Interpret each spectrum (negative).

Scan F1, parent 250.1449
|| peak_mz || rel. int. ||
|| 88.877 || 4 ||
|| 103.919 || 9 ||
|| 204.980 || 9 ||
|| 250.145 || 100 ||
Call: Likely inorganic or metal-containing ion. This scan alone may not settle the call. Estimated probability 0.78. The spectrum may be mixed. Observed at 0.4 min. Collision energy 21.5.

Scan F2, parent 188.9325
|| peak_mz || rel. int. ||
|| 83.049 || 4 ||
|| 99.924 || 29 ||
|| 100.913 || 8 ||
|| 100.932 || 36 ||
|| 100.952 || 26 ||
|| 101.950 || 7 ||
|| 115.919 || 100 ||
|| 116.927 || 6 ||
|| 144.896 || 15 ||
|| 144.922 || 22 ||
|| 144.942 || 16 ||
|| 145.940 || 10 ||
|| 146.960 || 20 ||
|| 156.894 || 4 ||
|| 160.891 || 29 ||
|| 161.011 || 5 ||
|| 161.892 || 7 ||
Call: Likely inorganic or metal-containing ion. Estimated probability 0.80. The spectrum may be mixed. Observed at 0.4 min. Collision energy 21.5.

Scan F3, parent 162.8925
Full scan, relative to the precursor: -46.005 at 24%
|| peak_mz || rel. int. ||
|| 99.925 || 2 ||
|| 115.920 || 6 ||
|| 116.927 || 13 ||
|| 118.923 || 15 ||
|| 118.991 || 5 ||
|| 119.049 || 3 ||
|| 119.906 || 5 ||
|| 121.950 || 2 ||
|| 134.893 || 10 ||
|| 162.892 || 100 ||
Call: Likely inorganic or metal-containing ion. Estimated probability 0.80. Observed at 0.5 min. Collision energy 21.5.

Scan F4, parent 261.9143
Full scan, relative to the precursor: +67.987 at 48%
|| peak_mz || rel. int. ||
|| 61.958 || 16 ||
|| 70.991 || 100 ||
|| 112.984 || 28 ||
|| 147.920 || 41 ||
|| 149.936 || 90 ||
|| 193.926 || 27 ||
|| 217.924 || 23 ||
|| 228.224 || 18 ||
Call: Likely inorganic or metal-containing ion. Estimated probability 0.80. Observed at 0.5 min. Collision energy 21.5.

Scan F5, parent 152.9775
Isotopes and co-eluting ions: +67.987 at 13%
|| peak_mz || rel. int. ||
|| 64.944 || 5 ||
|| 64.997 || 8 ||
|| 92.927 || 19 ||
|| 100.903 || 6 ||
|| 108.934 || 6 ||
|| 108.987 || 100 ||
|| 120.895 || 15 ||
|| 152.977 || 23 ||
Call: Likely inorganic or metal-containing ion. Estimated probability 0.80. Observed at 0.4 min. Collision energy 21.5.

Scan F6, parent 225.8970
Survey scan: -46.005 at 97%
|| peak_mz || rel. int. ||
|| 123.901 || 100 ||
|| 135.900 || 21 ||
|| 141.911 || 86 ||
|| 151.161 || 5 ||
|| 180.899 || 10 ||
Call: Likely inorganic or metal-containing ion. Estimated probability 0.80. Observed at 0.4 min. Collision energy 21.5.

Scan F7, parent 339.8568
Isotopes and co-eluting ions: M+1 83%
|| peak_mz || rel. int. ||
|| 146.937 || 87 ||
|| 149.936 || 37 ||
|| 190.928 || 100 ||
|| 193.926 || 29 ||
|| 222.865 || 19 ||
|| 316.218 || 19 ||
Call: Likely inorganic or metal-containing ion. Estimated probability 0.80. Observed at 0.4 min. Collision energy 21.5.

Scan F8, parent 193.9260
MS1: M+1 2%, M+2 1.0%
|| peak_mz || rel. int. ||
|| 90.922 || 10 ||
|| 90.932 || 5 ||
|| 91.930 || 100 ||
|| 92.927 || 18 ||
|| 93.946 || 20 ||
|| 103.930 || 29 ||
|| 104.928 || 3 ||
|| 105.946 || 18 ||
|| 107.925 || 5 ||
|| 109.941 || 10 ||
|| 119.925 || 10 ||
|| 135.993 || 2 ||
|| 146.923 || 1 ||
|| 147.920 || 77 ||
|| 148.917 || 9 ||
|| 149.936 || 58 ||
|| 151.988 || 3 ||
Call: Likely inorganic or metal-containing ion. Estimated probability 0.80. Observed at 0.4 min. Collision energy 21.5.

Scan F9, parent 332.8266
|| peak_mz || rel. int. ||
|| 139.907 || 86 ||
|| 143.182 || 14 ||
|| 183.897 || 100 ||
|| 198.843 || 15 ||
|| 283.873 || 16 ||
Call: Likely inorganic or metal-containing ion. This scan alone may not settle the call. Estimated probability 0.78. Observed at 0.5 min. Collision energy 21.5.

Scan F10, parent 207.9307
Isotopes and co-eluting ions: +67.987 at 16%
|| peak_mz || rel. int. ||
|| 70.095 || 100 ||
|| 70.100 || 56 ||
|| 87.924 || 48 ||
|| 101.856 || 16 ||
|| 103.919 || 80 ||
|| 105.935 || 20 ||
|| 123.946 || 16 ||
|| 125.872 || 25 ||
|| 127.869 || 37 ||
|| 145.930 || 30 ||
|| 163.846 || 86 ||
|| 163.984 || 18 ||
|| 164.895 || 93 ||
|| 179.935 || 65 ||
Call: Likely inorganic or metal-containing ion. This scan alone may not settle the call. Estimated probability 0.78. Observed at 0.4 min. Collision energy 21.5.

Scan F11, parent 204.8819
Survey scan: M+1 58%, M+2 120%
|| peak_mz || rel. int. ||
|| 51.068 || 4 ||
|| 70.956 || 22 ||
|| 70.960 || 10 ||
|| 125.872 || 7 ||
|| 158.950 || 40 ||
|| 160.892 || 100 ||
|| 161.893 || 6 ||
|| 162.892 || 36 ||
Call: Likely inorganic or metal-containing ion. Estimated probability 0.80. Observed at 0.4 min. Collision energy 21.5.

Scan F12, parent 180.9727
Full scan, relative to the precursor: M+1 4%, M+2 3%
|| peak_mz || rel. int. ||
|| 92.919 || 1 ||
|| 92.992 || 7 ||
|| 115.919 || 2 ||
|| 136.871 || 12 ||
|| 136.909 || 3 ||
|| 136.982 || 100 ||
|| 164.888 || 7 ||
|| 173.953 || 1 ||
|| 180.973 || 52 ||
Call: Likely inorganic or metal-containing ion. Estimated probability 0.80. Observed at 0.4 min. Collision energy 21.5.

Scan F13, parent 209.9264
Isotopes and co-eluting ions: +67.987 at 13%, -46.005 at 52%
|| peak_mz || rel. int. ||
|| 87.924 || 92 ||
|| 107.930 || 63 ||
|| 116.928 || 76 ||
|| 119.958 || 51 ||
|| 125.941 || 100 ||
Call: Likely inorganic or metal-containing ion. Estimated probability 0.65. Observed at 0.5 min. Collision energy 21.5.

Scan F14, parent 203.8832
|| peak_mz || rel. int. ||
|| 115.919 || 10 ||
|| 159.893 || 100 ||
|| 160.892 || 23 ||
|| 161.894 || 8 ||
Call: Likely inorganic or metal-containing ion. Estimated probability 0.80. Observed at 0.4 min. Collision energy 21.5.

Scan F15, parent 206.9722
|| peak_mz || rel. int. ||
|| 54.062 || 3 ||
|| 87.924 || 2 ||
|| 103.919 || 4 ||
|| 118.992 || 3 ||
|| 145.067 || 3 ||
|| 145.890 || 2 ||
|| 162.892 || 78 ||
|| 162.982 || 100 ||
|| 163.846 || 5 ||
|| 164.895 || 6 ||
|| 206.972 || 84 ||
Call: Likely inorganic or metal-containing ion. Estimated probability 0.80. Observed at 0.4 min. Collision energy 21.5.

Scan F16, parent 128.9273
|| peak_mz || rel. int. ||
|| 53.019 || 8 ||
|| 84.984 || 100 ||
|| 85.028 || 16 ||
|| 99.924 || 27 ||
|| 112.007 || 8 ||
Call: Likely inorganic or metal-containing ion. Estimated probability 0.65. The spectrum may be mixed. Observed at 0.5 min. Collision energy 21.5.

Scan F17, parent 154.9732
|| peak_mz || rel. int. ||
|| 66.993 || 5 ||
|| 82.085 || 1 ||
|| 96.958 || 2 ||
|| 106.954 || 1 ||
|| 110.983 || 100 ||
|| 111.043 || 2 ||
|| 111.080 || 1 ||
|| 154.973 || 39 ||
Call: Likely inorganic or metal-containing ion. Estimated probability 0.80. Observed at 0.4 min. Collision energy 21.5.

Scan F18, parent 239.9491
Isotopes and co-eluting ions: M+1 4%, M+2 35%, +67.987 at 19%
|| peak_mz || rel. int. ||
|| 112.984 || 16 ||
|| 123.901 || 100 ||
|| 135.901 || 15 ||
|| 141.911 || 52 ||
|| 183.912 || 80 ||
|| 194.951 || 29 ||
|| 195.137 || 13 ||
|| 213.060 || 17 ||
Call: Likely inorganic or metal-containing ion. Estimated probability 0.80. Observed at 0.4 min. Collision energy 21.5.

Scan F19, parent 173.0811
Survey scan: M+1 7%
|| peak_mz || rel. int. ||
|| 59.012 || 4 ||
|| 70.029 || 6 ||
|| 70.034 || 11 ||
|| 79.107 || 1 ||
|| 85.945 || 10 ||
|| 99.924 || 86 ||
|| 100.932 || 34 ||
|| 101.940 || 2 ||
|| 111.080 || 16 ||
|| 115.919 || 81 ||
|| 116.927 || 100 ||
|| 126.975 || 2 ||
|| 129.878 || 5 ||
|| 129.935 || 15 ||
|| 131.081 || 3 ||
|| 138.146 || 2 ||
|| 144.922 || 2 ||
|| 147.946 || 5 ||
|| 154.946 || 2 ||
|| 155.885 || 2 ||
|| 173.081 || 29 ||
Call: Likely inorganic or metal-containing ion. Estimated probability 0.80. Observed at 0.5 min. Collision energy 21.5.

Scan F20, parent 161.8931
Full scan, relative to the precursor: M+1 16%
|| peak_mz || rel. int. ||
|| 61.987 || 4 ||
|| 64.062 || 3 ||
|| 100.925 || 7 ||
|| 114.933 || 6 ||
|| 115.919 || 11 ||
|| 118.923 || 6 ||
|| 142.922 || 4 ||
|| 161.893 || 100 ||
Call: Likely inorganic or metal-containing ion. Estimated probability 0.80. Observed at 0.4 min. Collision energy 21.5.

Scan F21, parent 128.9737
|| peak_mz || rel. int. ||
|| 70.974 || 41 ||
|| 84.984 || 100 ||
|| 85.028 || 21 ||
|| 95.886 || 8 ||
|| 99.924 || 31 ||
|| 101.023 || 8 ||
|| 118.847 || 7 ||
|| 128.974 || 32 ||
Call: Likely inorganic or metal-containing ion. Estimated probability 0.80. The spectrum may be mixed. Observed at 0.5 min. Collision energy 21.5.

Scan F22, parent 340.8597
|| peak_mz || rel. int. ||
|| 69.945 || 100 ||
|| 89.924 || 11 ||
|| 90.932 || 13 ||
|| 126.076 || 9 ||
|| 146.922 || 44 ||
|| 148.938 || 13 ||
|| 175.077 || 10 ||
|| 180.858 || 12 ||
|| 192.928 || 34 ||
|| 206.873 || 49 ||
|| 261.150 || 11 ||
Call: Likely inorganic or metal-containing ion. Estimated probability 0.80. Observed at 0.5 min. Collision energy 21.5.

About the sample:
Organism or sample type: Solanum lycopersicum
MS platform: Thermo Q Exactive Plus Orbitrap
Preparation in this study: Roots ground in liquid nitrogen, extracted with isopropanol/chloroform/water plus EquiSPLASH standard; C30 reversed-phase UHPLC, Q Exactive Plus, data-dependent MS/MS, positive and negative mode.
Method: C30 reversed phase, negative mode
Extract: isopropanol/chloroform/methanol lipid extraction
Treatment: control (no waterlogging)
Strain: Moneymaker
Material: roots
Dataset: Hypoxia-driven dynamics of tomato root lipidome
